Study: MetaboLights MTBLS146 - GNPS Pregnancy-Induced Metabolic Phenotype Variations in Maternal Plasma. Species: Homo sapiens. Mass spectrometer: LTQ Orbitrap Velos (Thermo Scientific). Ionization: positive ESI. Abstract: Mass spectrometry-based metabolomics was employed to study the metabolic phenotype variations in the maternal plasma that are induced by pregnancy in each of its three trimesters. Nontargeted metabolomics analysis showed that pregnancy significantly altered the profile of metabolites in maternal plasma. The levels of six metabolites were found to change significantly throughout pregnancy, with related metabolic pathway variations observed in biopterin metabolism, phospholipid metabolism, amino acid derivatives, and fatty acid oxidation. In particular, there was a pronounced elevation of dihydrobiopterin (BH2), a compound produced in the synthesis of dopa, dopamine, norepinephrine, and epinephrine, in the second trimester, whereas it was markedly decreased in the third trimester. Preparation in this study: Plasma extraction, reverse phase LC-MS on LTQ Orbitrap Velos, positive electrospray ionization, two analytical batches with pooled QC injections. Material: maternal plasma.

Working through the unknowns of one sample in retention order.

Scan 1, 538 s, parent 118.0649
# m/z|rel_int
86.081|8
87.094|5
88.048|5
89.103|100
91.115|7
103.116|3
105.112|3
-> Ion formula probably C8H8N+. A better scan would help confirm this. Some main peaks are unassigned, so the spectrum may be mixed.

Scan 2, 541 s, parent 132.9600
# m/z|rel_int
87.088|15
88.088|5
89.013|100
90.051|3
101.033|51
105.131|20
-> Reads as inorganic or metal-containing ion. A better scan would help confirm this. Confidence 0.78.

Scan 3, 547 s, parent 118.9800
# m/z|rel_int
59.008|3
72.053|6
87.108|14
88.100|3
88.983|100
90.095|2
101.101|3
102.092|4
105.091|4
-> Reads as inorganic or metal-containing ion. A better scan would help confirm this. Confidence 0.78.

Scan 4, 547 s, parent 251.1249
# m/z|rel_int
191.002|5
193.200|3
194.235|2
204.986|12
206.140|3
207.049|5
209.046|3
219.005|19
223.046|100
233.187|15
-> Ion formula probably C12H20NaO4+. Another ion of the same compound would help confirm this. Some main peaks are unassigned, so the spectrum may be mixed.

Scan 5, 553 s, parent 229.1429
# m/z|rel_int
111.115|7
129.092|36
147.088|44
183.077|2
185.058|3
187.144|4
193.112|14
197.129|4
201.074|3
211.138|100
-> Ion formula probably C12H21O4+. Some main peaks are unassigned, so the spectrum may be mixed.

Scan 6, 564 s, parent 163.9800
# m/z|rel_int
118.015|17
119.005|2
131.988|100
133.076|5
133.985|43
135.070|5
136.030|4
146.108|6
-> Reads as iron adduct ion (FeC6H6NO+). A better scan would help confirm this. Confidence 0.89.

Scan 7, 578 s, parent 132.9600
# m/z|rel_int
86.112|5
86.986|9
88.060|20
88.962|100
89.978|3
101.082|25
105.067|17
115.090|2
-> Reads as inorganic or metal-containing ion. Confidence 0.80.

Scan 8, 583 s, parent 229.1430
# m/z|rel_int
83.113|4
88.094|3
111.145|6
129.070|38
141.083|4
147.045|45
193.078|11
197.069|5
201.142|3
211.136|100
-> Ion formula probably C12H21O4+. A better scan would help confirm this. Some main peaks are unassigned, so the spectrum may be mixed.

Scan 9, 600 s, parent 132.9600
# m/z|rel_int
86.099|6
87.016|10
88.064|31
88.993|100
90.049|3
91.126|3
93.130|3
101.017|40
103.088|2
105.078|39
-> Reads as inorganic or metal-containing ion. A better scan would help confirm this. Confidence 0.78.

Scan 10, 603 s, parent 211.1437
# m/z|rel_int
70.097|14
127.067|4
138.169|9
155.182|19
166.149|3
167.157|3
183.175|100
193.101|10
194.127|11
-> Ion formula probably C11H19N2O2+. A better scan would help confirm this. Some main peaks are unassigned, so the spectrum may be mixed.

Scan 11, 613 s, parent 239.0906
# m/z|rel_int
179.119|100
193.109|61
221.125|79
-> Ion formula probably C12H15O5+. A better scan would help confirm this. Some main peaks are unassigned, so the spectrum may be mixed.

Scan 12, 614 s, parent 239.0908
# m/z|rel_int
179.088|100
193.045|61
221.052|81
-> Ion formula probably C12H15O5+. A better scan would help confirm this. Some main peaks are unassigned, so the spectrum may be mixed.

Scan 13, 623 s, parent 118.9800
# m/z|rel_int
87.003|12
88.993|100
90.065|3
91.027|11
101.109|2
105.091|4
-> Reads as inorganic or metal-containing ion. A better scan would help confirm this. Confidence 0.78.

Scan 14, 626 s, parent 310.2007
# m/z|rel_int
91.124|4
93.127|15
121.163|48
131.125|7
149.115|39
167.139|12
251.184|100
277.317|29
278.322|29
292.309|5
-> Ion formula probably C15H29NNaO4+. Another ion of the same compound would help confirm this. Some main peaks are unassigned, so the spectrum may be mixed.

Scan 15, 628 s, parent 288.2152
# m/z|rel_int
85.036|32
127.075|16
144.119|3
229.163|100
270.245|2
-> Ion formula probably C15H30NO4+. A better scan would help confirm this. Some main peaks are unassigned, so the spectrum may be mixed.

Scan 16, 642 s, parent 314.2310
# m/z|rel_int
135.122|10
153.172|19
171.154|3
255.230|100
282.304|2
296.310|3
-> Ion formula probably C17H32NO4+. A better scan would help confirm this. Confidence 0.63.
Assigned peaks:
255.230 C16H31O2+ loss of CHNO2

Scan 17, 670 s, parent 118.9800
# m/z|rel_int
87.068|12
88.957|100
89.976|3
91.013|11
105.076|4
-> Reads as inorganic or metal-containing ion. A better scan would help confirm this. Confidence 0.77.

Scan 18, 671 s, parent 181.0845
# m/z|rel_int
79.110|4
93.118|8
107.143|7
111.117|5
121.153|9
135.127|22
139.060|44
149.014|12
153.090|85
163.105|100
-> Ion formula probably C10H13O3+. A better scan would help confirm this. Some main peaks are unassigned, so the spectrum may be mixed.

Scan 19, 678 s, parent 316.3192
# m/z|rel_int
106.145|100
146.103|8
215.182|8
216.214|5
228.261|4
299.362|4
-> Ion formula probably C19H42NO2+. A better scan would help confirm this. Some main peaks are unassigned, so the spectrum may be mixed.

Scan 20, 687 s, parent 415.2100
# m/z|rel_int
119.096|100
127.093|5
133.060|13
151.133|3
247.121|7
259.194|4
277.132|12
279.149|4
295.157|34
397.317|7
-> Ion formula probably C24H31O6+. A better scan would help confirm this. Some main peaks are unassigned, so the spectrum may be mixed.

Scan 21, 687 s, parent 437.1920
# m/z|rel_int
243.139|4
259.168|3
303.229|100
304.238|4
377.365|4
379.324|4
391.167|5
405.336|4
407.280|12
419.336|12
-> Ion formula probably C24H30NaO6+. Another ion of the same compound would help confirm this. Some main peaks are unassigned, so the spectrum may be mixed.

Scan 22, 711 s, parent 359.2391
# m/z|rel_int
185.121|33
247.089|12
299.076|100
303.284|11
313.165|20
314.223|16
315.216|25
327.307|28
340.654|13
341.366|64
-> Reads as siloxane background ion. A better scan would help confirm this. Confidence 0.93.

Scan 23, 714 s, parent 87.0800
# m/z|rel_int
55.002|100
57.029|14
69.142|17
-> Ion formula probably C5H11O+. A better scan would help confirm this. Some main peaks are unassigned, so the spectrum may be mixed.

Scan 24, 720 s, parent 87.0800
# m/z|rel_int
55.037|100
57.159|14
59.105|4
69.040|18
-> Ion formula probably C5H11O+. A better scan would help confirm this. Some main peaks are unassigned, so the spectrum may be mixed.

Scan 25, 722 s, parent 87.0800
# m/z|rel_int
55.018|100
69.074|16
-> Ion formula probably C5H11O+. A better scan would help confirm this. Some main peaks are unassigned, so the spectrum may be mixed.

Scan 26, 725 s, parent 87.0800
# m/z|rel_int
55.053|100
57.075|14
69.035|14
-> Likely formula C5H10O ([M+H]+, ion C5H11O+). A better scan would help confirm this. Confidence 0.77.
Assigned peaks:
55.053 C4H7+ loss of CH4O
Candidates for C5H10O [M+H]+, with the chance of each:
PRENOL, CC(C)=CCO 28%
Isovaleraldehyde, CC(C)CC=O 5%
2-methylbutanal, CCC(C)C=O 4%
other 63%

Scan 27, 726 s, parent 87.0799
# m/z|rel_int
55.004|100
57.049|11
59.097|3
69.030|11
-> Ion formula probably C5H11O+. A better scan would help confirm this. Some main peaks are unassigned, so the spectrum may be mixed.

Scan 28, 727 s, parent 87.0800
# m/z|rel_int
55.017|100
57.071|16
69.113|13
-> Ion formula probably C5H11O+. A better scan would help confirm this. Some main peaks are unassigned, so the spectrum may be mixed.

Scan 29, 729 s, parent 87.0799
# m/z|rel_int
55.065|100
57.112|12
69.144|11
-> The ion is C5H11O+. A better scan would help confirm this. Some main peaks are unassigned, so the spectrum may be mixed.

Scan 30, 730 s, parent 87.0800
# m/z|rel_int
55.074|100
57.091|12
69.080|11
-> The ion is C5H11O+. A better scan would help confirm this. Some main peaks are unassigned, so the spectrum may be mixed.
